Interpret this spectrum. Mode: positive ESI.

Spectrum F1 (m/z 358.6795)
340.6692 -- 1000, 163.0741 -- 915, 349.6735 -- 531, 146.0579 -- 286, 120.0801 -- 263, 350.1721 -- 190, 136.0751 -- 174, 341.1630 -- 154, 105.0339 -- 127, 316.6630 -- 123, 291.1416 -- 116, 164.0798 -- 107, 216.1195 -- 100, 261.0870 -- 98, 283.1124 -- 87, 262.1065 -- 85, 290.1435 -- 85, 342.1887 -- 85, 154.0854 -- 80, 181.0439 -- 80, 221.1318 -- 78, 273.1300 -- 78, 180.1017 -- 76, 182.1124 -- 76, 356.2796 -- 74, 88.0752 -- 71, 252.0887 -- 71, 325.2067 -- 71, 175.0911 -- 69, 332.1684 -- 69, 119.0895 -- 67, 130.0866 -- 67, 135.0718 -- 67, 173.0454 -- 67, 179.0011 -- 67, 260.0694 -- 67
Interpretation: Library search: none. No formula scored well. Losses from the precursor: H2O to 340.6692. By mass alone: 130.0866 C6H12NO2+, 120.0801 C8H10N+, 88.0752 C4H10NO+. RT = 2.3 min

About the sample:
Species: Homo sapiens
Mass spectrometer: maXis
Preparation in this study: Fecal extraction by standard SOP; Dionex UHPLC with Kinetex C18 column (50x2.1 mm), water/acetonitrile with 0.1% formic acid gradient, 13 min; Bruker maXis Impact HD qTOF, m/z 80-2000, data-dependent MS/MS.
Run details: material: feces
Project: Danone fermentation study
Accession: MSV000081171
